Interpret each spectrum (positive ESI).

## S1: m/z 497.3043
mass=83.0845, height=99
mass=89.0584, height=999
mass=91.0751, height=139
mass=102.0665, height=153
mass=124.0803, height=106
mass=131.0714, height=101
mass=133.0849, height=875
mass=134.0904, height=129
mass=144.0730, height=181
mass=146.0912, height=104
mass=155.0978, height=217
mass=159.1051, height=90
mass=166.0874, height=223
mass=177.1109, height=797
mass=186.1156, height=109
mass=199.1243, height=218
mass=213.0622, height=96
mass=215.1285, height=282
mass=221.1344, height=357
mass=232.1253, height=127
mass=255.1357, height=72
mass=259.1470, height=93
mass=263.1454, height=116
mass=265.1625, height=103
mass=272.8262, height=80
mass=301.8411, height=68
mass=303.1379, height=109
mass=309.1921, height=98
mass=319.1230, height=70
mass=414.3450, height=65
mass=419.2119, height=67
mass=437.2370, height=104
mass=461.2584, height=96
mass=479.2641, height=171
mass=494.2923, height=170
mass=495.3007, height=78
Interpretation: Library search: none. Formula: undetermined. By mass alone: 146.0912 C5H12N3O2+, 91.0751 C4H11O2+, 83.0845 C6H11+. RT 3.8 min.

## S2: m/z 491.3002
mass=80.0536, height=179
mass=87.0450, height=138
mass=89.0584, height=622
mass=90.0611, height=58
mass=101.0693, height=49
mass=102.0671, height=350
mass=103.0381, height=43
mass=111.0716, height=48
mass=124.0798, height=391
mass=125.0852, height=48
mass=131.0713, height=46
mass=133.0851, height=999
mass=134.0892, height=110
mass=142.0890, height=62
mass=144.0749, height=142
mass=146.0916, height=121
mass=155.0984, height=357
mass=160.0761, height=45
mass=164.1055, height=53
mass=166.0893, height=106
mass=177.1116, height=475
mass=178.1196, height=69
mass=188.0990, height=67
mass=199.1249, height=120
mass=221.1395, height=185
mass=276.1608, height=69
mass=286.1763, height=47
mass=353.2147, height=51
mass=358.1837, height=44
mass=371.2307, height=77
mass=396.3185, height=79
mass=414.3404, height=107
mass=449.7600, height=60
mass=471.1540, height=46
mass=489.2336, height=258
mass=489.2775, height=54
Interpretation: Tentative composition C28H43O7+. A better scan would help confirm this. RT 3.8 min.

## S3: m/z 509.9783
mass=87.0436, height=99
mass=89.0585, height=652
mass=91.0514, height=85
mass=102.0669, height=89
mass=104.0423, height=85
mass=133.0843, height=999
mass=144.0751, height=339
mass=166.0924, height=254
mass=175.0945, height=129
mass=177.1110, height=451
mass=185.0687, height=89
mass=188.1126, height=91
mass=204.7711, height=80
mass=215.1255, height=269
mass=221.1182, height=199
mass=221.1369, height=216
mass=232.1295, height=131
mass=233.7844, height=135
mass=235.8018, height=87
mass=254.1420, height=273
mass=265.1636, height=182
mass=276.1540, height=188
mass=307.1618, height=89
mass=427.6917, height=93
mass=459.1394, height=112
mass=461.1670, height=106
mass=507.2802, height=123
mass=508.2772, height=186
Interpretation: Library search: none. Formula: undetermined. By mass alone: 89.0585 C4H9O2+, 87.0436 C4H7O2+. Often a marker: 89.0585 (polyethylene glycol unit); isomers are possible. RT 3.8 min.

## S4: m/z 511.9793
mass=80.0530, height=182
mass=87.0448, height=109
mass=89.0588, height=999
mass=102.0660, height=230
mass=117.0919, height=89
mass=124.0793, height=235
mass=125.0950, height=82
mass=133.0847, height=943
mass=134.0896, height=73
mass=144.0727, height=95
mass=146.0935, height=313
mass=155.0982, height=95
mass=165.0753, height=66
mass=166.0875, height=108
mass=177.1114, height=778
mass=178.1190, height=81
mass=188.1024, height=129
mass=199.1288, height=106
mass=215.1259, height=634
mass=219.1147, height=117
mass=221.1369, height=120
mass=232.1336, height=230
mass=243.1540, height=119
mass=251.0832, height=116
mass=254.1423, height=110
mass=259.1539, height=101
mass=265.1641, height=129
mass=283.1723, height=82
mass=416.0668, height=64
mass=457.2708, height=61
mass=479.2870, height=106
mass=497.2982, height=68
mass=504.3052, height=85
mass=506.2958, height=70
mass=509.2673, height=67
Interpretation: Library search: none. Formula: undetermined. By mass alone: 89.0588 C4H9O2+, 87.0448 C4H7O2+. Often a marker: 89.0588 (polyethylene glycol unit); isomers are possible. RT 3.8 min.

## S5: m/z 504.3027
mass=80.0545, height=107
mass=87.0435, height=178 [C4H7O2+]
mass=89.0591, height=999 [C4H9O2+]
mass=90.0634, height=176
mass=102.0680, height=210
mass=124.0792, height=251
mass=131.0687, height=80
mass=133.0851, height=722 [C6H13O3+]
mass=144.0788, height=170
mass=145.8705, height=54
mass=146.0935, height=190
mass=155.0987, height=444
mass=166.0899, height=136
mass=177.1138, height=778 [C11H15NO+•]
mass=188.1038, height=235
mass=199.1236, height=115
mass=210.1195, height=53
mass=221.1371, height=392 [C10H21O5+]
mass=232.1297, height=152
mass=243.1527, height=57
mass=255.1654, height=77
mass=265.1541, height=54
mass=272.1216, height=53
mass=287.1723, height=60
mass=291.1679, height=92
mass=320.1788, height=54
mass=322.1951, height=61
mass=327.2127, height=56
mass=345.1442, height=54
mass=363.2014, height=71
mass=470.2284, height=98
mass=471.2350, height=68
mass=489.3211, height=56
mass=501.2415, height=170
mass=501.6034, height=69
mass=502.2328, height=69
Interpretation: The ion is C21H46NO12+. A better scan would help confirm this. RT 3.8 min.

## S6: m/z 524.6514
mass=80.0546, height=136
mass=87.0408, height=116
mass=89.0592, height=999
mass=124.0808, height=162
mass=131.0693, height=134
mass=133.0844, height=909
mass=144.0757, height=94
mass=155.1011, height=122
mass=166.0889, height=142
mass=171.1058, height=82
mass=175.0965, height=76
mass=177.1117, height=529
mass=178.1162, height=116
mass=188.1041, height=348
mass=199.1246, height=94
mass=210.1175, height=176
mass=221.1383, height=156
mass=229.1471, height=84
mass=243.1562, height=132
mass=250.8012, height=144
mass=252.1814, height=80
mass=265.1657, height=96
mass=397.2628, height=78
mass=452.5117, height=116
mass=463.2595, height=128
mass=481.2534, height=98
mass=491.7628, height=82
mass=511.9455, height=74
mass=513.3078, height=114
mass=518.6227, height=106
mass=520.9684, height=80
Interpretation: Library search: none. Formula: undetermined. By mass alone: 144.0757 C5H10N3O2+, 89.0592 C4H9O2+. Often a marker: 89.0592 (polyethylene glycol unit); isomers are possible. RT 3.8 min.

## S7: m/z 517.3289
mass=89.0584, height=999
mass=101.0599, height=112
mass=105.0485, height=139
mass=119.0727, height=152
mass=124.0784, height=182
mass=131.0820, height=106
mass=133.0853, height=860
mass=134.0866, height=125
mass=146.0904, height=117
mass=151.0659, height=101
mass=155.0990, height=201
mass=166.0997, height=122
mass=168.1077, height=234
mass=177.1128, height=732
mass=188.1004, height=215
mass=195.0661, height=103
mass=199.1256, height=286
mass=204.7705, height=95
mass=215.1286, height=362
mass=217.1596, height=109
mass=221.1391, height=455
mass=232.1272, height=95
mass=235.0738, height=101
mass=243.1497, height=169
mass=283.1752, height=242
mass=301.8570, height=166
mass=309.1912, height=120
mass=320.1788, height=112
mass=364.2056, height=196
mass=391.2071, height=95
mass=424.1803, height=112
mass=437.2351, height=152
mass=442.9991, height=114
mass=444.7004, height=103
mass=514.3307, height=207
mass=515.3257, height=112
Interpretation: Tentative composition C27H50O7P+. RT 3.8 min.

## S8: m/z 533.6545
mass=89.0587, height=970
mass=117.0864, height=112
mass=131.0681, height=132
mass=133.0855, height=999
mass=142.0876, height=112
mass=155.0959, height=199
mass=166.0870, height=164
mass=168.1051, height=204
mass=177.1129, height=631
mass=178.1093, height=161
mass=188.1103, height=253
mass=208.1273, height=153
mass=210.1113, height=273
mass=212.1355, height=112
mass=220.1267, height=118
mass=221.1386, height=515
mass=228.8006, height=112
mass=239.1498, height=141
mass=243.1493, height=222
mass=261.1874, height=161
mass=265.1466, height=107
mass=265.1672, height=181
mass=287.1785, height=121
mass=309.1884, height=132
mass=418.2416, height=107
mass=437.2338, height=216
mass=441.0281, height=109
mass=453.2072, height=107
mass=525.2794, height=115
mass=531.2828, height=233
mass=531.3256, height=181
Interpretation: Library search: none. Formula: undetermined. By mass alone: 166.0870 C9H12NO2+, 89.0587 C4H9O2+. Often a marker: 89.0587 (polyethylene glycol unit); isomers are possible. RT 3.8 min.

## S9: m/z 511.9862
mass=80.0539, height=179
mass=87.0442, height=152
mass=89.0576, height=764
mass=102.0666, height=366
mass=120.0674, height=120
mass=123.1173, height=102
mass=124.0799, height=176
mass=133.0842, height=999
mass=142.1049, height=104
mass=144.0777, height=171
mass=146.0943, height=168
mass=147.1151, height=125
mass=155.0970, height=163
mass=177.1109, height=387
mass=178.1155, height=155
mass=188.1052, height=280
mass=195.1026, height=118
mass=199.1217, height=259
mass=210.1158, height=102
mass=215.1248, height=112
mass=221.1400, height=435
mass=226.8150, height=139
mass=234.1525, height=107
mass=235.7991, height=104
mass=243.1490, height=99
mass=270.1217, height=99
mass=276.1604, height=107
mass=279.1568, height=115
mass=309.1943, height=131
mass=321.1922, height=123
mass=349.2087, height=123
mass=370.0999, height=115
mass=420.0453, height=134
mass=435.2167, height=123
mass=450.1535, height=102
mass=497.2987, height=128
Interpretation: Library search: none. Formula: undetermined. By mass alone: 123.1173 C9H15+, 87.0442 C4H7O2+. RT 3.8 min.

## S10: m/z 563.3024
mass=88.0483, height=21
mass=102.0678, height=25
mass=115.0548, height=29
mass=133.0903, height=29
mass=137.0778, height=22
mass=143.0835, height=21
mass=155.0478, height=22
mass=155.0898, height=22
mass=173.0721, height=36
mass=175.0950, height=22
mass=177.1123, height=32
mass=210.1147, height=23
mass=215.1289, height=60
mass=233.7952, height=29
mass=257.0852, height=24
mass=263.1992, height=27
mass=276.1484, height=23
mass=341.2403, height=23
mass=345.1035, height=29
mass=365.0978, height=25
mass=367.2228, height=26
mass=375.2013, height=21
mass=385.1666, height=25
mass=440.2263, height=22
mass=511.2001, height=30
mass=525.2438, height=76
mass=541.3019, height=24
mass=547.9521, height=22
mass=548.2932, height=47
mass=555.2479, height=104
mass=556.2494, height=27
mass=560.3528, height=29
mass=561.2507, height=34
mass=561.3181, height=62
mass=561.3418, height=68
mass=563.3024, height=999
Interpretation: Tentative composition C27H47O12+. A better scan would help confirm this. RT 3.8 min.

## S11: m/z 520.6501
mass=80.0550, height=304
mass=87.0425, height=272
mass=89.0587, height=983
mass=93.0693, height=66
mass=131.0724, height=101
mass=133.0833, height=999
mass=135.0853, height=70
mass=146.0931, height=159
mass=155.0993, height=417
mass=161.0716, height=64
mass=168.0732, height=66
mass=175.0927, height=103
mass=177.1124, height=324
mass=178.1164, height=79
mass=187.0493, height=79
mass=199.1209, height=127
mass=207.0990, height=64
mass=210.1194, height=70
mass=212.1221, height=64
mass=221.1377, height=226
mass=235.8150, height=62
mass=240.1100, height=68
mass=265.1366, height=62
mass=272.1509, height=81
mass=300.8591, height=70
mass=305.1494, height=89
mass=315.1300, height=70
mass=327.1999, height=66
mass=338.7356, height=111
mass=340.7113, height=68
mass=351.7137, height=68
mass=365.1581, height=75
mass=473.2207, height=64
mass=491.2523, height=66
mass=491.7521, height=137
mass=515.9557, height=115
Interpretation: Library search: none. Formula: undetermined. By mass alone: 93.0693 C7H9+, 89.0587 C4H9O2+. Often a marker: 89.0587 (polyethylene glycol unit); isomers are possible. RT 3.8 min.

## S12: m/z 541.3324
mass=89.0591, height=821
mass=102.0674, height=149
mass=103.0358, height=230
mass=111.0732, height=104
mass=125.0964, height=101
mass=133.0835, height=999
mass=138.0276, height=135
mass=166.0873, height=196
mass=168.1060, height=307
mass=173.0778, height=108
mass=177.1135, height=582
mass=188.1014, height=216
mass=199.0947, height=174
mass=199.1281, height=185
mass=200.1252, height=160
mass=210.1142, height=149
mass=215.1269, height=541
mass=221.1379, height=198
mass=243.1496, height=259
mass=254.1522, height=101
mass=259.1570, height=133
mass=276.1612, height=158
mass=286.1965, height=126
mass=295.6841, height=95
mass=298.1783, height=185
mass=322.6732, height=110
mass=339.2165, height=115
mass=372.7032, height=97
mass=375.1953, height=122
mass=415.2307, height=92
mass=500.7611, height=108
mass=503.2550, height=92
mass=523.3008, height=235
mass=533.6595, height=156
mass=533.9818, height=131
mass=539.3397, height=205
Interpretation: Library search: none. Formula: undetermined. By mass alone: 125.0964 C8H13O+, 89.0591 C4H9O2+. Often a marker: 89.0591 (polyethylene glycol unit); isomers are possible. RT 3.8 min.

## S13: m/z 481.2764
mass=99.0403, height=51
mass=125.0935, height=56
mass=165.0959, height=59
mass=173.1317, height=54 [C13H17+]
mass=179.1140, height=56
mass=201.1255, height=48
mass=213.1337, height=47
mass=221.1548, height=53
mass=223.1450, height=49
mass=227.1516, height=59
mass=237.1632, height=58 [C18H21+]
mass=241.1198, height=47
mass=251.1432, height=59 [C18H19O+]
mass=260.1527, height=46
mass=285.1409, height=53
mass=286.1490, height=57
mass=297.1906, height=57 [C13H29O7+]
mass=316.1370, height=60
mass=325.2188, height=54
mass=331.1566, height=55
mass=335.1594, height=50
mass=339.2033, height=47
mass=359.1552, height=59
mass=361.0999, height=67
mass=367.1866, height=87
mass=385.2088, height=86
mass=387.2296, height=50
mass=409.2347, height=61 [C26H33O4+ loss of H8O4]
mass=427.2532, height=77
mass=429.2596, height=57
mass=445.2554, height=76 [C26H37O6+ loss of 2 H2O]
mass=463.2118, height=51
mass=463.2652, height=754 [C26H39O7+ loss of H2O]
mass=464.2711, height=241
mass=465.2680, height=192
mass=481.2794, height=999 [C26H41O8+ (precursor)]
Interpretation: C26H41O8+; most likely C26H40O8 as [M+H]+. No structure assigned. A better scan would help confirm this. RT 3.9 min.

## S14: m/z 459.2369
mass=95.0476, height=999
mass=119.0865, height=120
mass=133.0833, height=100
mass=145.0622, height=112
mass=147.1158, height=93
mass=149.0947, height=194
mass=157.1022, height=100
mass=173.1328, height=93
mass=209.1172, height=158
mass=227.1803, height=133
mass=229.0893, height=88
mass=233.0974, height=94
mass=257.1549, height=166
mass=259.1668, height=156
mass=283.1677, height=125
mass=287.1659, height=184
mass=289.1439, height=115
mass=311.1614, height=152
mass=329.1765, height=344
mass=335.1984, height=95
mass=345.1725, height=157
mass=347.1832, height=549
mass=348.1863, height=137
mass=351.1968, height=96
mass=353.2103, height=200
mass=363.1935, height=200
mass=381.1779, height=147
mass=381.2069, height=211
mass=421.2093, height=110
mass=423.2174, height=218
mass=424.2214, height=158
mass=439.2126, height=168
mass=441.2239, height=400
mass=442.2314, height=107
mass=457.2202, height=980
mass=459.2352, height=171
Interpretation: C26H35O7+; most likely C26H34O7 as [M+H]+. No structure assigned. RT 3.9 min.

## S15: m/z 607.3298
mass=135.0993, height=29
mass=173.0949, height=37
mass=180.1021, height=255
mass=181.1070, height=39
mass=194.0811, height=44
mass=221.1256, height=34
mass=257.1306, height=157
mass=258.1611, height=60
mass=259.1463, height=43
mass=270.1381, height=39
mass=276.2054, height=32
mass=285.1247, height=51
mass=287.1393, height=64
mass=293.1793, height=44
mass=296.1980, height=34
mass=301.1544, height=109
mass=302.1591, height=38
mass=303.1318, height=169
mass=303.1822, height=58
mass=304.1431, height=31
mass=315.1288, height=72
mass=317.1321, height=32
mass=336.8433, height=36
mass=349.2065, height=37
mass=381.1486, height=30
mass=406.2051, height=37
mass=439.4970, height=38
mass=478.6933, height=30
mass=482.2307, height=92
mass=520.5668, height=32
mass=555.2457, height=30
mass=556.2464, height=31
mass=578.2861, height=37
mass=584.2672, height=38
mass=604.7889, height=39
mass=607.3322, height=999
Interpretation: Tentative composition C29H51O13+. A better scan would help confirm this. RT 3.9 min.

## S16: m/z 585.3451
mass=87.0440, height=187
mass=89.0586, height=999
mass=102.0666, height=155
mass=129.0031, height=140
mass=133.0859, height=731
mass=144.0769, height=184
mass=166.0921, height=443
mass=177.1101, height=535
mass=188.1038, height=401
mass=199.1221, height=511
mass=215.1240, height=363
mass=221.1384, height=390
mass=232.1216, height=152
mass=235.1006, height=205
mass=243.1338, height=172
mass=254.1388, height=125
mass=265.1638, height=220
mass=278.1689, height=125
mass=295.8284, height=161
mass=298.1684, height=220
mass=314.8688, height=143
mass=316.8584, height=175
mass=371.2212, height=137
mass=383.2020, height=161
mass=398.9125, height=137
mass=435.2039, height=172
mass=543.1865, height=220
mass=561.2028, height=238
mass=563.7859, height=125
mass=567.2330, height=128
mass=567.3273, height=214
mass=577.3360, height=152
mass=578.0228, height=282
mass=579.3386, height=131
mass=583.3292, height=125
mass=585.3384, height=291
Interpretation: Tentative composition C27H53O13+. Some main peaks are unassigned, so the spectrum may be mixed. RT 3.9 min.

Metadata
Organism: Homo sapiens
Mass spectrometer: maXis
Study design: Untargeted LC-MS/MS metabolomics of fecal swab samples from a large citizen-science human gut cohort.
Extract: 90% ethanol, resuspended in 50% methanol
Material: feces
Clinical group: healthy
Title: AmericanGut3K dataset
